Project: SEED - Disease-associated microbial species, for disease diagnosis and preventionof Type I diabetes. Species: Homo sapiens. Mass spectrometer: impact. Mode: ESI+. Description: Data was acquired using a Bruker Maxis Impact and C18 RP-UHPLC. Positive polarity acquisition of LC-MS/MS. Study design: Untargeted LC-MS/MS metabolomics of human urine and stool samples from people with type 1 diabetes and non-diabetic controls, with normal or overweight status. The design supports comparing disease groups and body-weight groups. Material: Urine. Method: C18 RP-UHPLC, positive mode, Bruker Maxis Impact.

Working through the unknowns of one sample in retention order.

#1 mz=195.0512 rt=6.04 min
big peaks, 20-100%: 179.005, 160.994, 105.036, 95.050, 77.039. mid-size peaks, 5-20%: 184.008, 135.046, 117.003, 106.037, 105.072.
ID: Precursor loses C6H6 to 117.003.

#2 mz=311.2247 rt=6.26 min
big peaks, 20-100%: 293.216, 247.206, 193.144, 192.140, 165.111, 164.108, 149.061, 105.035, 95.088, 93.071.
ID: Best ion formula, uncertain: C18H31O4+. A better scan would help confirm this.

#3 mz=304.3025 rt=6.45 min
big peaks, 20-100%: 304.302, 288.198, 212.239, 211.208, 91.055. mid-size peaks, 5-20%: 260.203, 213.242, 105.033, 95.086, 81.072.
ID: Best ion formula, uncertain: C21H38N+. (p = 0.89).
Annotated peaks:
m/z 91.055 C7H7+
m/z 95.086 C7H11+
m/z 212.239 C14H30N+ (C7H8 lost)
m/z 304.302 precursor

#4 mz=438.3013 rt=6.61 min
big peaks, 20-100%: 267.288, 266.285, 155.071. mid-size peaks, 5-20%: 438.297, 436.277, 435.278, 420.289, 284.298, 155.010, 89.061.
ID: Likely formula C21H44NO6P ([M+H]+, ion C21H45NO6P+). (p = 0.77).
Annotated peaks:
m/z 155.010 C3H8O5P+
m/z 155.071 C8H11O3+
m/z 266.285 C18H36N+
m/z 284.298 C18H38NO+
m/z 420.289 C21H43NO5P+ (H2O lost)
m/z 438.297 precursor

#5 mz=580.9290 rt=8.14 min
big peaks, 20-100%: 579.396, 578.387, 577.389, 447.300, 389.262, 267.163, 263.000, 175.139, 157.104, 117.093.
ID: Not annotated.

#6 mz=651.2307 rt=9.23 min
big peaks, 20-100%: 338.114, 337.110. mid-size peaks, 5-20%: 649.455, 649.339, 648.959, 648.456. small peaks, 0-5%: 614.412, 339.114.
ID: Formula candidates: C31H39O15+, score 0.22.

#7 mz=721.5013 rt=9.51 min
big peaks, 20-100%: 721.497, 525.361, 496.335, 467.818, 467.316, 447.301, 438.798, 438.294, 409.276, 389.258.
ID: Formula candidates: C40H69N2O9+, score 0.10.

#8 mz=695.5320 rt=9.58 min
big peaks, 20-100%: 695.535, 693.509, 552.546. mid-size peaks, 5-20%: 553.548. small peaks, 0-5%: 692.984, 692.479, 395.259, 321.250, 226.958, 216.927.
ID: Likely inorganic or metal-containing ion. (p = 0.80)
